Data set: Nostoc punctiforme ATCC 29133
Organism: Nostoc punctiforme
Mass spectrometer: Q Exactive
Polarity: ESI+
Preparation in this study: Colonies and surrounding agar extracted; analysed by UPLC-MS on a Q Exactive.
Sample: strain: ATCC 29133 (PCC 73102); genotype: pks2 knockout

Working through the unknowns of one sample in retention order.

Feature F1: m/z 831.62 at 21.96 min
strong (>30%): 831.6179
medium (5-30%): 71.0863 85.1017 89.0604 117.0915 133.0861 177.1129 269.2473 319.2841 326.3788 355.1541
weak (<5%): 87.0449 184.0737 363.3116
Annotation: Low-mass fragments fit 133.0861 C6H13O3+, 117.0915 C6H13O2+, 89.0604 C4H9O2+, 87.0449 C4H7O2+, 85.1017 C6H13+, 71.0863 C5H11+. Often a marker: 133.0861 (polyethylene glycol unit), 89.0604 (polyethylene glycol unit); isomers are possible.

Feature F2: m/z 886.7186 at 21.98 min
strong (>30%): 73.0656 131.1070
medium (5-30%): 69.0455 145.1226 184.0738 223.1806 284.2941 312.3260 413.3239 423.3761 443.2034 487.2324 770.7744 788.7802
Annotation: Low-mass fragments fit 145.1226 C8H17O2+, 131.1070 C7H15O2+, 73.0656 C4H9O+, 69.0455 C3H5N2+.

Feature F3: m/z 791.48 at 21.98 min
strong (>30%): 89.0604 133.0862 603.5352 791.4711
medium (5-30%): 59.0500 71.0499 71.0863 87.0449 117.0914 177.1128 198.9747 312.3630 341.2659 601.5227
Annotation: Low-mass fragments fit 133.0862 C6H13O3+, 117.0914 C6H13O2+, 89.0604 C4H9O2+, 87.0449 C4H7O2+, 71.0863 C5H11+, 71.0499 C4H7O+, 59.0500 C3H7O+. Often a marker: 133.0862 (polyethylene glycol unit), 89.0604 (polyethylene glycol unit); isomers are possible.

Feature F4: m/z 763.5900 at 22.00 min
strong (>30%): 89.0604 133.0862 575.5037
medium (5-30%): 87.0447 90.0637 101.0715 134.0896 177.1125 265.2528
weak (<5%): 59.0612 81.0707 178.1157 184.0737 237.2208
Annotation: Low-mass fragments fit 133.0862 C6H13O3+, 101.0715 C4H9N2O+, 89.0604 C4H9O2+, 87.0447 C4H7O2+. Often a marker: 133.0862 (polyethylene glycol unit), 89.0604 (polyethylene glycol unit); isomers are possible.

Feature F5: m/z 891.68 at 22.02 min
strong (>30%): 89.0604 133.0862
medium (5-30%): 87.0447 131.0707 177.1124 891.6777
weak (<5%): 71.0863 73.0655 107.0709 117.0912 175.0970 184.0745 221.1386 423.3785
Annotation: Low-mass fragments fit 133.0862 C6H13O3+, 131.0707 C6H11O3+, 89.0604 C4H9O2+, 87.0447 C4H7O2+. Often a marker: 133.0862 (polyethylene glycol unit), 89.0604 (polyethylene glycol unit); isomers are possible.

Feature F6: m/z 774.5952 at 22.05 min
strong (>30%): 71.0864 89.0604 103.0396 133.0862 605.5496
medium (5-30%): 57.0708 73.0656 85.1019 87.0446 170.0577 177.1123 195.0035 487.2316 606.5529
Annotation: Low-mass fragments fit 133.0862 C6H13O3+, 103.0396 C4H7O3+, 89.0604 C4H9O2+, 87.0446 C4H7O2+, 85.1019 C6H13+, 73.0656 C4H9O+, 71.0864 C5H11+, 57.0708 C4H9+. Often a marker: 133.0862 (polyethylene glycol unit), 89.0604 (polyethylene glycol unit); isomers are possible.

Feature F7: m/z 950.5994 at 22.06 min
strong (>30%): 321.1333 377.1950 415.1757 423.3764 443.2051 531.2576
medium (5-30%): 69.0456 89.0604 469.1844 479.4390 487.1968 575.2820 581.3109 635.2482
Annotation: Low-mass fragments fit 89.0604 C4H9O2+, 69.0456 C3H5N2+. Often a marker: 89.0604 (polyethylene glycol unit); isomers are possible.

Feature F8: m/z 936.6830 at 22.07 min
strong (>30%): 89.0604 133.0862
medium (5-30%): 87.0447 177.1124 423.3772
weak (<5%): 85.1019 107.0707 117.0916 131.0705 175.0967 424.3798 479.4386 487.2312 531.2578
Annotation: Low-mass fragments fit 133.0862 C6H13O3+, 89.0604 C4H9O2+, 87.0447 C4H7O2+. Often a marker: 133.0862 (polyethylene glycol unit), 89.0604 (polyethylene glycol unit); isomers are possible.

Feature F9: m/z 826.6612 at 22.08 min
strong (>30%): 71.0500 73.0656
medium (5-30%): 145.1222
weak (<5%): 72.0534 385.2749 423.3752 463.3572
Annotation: Low-mass fragments fit 73.0656 C4H9O+, 71.0500 C4H7O+.

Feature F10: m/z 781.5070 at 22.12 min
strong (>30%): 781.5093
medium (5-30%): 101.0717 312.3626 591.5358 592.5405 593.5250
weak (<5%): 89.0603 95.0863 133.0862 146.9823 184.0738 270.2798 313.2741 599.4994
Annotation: Low-mass fragments fit 133.0862 C6H13O3+, 101.0717 C4H9N2O+, 95.0863 C7H11+, 89.0603 C4H9O2+. Often a marker: 133.0862 (polyethylene glycol unit), 89.0603 (polyethylene glycol unit); isomers are possible.

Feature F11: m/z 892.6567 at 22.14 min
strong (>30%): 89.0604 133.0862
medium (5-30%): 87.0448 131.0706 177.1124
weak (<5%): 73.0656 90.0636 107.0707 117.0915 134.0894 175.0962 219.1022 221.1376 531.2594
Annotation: Low-mass fragments fit 133.0862 C6H13O3+, 131.0706 C6H11O3+, 89.0604 C4H9O2+, 87.0448 C4H7O2+. Often a marker: 133.0862 (polyethylene glycol unit), 89.0604 (polyethylene glycol unit); isomers are possible.

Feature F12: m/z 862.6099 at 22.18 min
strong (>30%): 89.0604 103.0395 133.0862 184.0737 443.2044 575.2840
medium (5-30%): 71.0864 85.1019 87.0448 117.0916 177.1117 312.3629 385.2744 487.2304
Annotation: Low-mass fragments fit 133.0862 C6H13O3+, 117.0916 C6H13O2+, 103.0395 C4H7O3+, 89.0604 C4H9O2+, 87.0448 C4H7O2+, 85.1019 C6H13+, 71.0864 C5H11+. Often a marker: 133.0862 (polyethylene glycol unit), 89.0604 (polyethylene glycol unit); isomers are possible.

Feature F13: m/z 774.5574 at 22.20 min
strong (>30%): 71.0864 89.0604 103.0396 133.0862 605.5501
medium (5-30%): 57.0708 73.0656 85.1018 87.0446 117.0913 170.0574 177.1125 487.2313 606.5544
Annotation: Low-mass fragments fit 133.0862 C6H13O3+, 117.0913 C6H13O2+, 103.0396 C4H7O3+, 89.0604 C4H9O2+, 87.0446 C4H7O2+, 85.1018 C6H13+, 73.0656 C4H9O+, 71.0864 C5H11+, 57.0708 C4H9+. Often a marker: 133.0862 (polyethylene glycol unit), 89.0604 (polyethylene glycol unit); isomers are possible.

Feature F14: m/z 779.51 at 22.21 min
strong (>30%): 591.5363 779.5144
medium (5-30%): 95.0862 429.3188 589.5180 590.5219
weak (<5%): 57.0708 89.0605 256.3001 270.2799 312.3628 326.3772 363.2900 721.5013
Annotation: Low-mass fragments fit 95.0862 C7H11+, 89.0605 C4H9O2+, 57.0708 C4H9+.

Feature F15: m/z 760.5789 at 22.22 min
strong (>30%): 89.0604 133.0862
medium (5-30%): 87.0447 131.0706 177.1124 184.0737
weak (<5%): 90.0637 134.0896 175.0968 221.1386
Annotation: Low-mass fragments fit 133.0862 C6H13O3+, 131.0706 C6H11O3+, 89.0604 C4H9O2+, 87.0447 C4H7O2+. Often a marker: 133.0862 (polyethylene glycol unit), 89.0604 (polyethylene glycol unit); isomers are possible.

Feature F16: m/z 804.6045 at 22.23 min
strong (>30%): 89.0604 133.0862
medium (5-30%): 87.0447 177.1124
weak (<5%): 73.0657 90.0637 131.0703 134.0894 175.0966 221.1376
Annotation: Low-mass fragments fit 133.0862 C6H13O3+, 89.0604 C4H9O2+, 87.0447 C4H7O2+. Often a marker: 133.0862 (polyethylene glycol unit), 89.0604 (polyethylene glycol unit); isomers are possible.

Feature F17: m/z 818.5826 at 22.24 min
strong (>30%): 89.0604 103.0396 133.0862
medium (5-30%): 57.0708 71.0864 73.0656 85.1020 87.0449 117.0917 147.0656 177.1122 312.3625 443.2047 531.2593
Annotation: Low-mass fragments fit 133.0862 C6H13O3+, 117.0917 C6H13O2+, 103.0396 C4H7O3+, 89.0604 C4H9O2+, 87.0449 C4H7O2+, 85.1020 C6H13+, 73.0656 C4H9O+, 71.0864 C5H11+, 57.0708 C4H9+. Often a marker: 133.0862 (polyethylene glycol unit), 89.0604 (polyethylene glycol unit); isomers are possible.

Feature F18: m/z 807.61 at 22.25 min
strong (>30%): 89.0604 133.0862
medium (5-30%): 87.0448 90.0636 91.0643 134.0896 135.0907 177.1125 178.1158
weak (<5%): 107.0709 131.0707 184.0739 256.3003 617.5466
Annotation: Low-mass fragments fit 133.0862 C6H13O3+, 89.0604 C4H9O2+, 87.0448 C4H7O2+. Often a marker: 133.0862 (polyethylene glycol unit), 89.0604 (polyethylene glycol unit); isomers are possible.

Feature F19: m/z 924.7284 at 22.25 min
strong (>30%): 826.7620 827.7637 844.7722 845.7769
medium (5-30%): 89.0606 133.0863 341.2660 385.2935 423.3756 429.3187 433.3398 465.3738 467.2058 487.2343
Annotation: Low-mass fragments fit 133.0863 C6H13O3+, 89.0606 C4H9O2+.

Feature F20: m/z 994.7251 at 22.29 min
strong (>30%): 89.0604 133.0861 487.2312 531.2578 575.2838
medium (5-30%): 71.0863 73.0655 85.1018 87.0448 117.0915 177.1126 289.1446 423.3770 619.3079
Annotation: Low-mass fragments fit 117.0915 C6H13O2+, 89.0604 C4H9O2+, 87.0448 C4H7O2+, 85.1018 C6H13+, 73.0655 C4H9O+, 71.0863 C5H11+. Often a marker: 89.0604 (polyethylene glycol unit); isomers are possible.

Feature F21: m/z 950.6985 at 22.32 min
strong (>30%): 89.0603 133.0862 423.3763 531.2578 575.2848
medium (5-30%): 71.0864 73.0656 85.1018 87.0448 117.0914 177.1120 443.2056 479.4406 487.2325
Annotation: Low-mass fragments fit 133.0862 C6H13O3+, 117.0914 C6H13O2+, 89.0603 C4H9O2+, 87.0448 C4H7O2+, 85.1018 C6H13+, 73.0656 C4H9O+, 71.0864 C5H11+. Often a marker: 133.0862 (polyethylene glycol unit), 89.0603 (polyethylene glycol unit); isomers are possible.

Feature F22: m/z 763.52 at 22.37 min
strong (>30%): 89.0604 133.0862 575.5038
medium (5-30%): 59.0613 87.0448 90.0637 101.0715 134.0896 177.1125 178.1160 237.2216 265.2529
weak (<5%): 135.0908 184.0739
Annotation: Low-mass fragments fit 133.0862 C6H13O3+, 101.0715 C4H9N2O+, 89.0604 C4H9O2+, 87.0448 C4H7O2+, 59.0613 C2H7N2+. Often a marker: 133.0862 (polyethylene glycol unit), 89.0604 (polyethylene glycol unit); isomers are possible.

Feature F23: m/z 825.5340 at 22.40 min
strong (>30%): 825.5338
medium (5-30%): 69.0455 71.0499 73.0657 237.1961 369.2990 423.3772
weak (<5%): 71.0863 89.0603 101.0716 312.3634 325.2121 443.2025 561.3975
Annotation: Low-mass fragments fit 101.0716 C4H9N2O+, 89.0603 C4H9O2+, 73.0657 C4H9O+, 71.0863 C5H11+, 71.0499 C4H7O+, 69.0455 C3H5N2+. Often a marker: 89.0603 (polyethylene glycol unit); isomers are possible.

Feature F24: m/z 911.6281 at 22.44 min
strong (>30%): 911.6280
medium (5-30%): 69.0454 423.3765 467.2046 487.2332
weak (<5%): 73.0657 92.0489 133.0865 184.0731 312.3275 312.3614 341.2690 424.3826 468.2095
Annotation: Low-mass fragments fit 133.0865 C6H13O3+, 73.0657 C4H9O+, 69.0454 C3H5N2+. Often a marker: 133.0865 (polyethylene glycol unit); isomers are possible.

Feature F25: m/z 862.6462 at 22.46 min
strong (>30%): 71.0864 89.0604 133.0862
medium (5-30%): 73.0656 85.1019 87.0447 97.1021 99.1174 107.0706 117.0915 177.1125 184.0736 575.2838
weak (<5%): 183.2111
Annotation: Low-mass fragments fit 133.0862 C6H13O3+, 117.0915 C6H13O2+, 107.0706 C4H11O3+, 99.1174 C7H15+, 97.1021 C7H13+, 89.0604 C4H9O2+, 87.0447 C4H7O2+, 85.1019 C6H13+, 73.0656 C4H9O+, 71.0864 C5H11+. Often a marker: 133.0862 (polyethylene glycol unit), 89.0604 (polyethylene glycol unit); isomers are possible.

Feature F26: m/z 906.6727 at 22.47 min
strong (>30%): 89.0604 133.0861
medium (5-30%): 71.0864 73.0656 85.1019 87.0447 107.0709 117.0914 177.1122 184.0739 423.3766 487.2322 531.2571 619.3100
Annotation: Low-mass fragments fit 133.0861 C6H13O3+, 117.0914 C6H13O2+, 107.0709 C4H11O3+, 89.0604 C4H9O2+, 87.0447 C4H7O2+, 85.1019 C6H13+, 73.0656 C4H9O+, 71.0864 C5H11+. Often a marker: 133.0861 (polyethylene glycol unit), 89.0604 (polyethylene glycol unit); isomers are possible.

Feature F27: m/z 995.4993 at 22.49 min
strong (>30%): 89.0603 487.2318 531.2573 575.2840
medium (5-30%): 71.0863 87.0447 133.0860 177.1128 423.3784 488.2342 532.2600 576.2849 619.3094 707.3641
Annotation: Low-mass fragments fit 89.0603 C4H9O2+, 87.0447 C4H7O2+, 71.0863 C5H11+. Often a marker: 89.0603 (polyethylene glycol unit); isomers are possible.

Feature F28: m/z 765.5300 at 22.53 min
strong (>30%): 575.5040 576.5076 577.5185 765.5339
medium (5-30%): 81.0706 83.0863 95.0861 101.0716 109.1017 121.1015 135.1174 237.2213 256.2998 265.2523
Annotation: Low-mass fragments fit 135.1174 C10H15+, 121.1015 C9H13+, 109.1017 C8H13+, 101.0716 C4H9N2O+, 95.0861 C7H11+, 83.0863 C6H11+, 81.0706 C6H9+.

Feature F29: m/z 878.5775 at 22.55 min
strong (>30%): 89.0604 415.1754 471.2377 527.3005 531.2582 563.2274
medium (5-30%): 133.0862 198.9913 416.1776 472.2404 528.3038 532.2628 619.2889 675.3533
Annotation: Low-mass fragments fit 133.0862 C6H13O3+, 89.0604 C4H9O2+. Often a marker: 133.0862 (polyethylene glycol unit), 89.0604 (polyethylene glycol unit); isomers are possible.
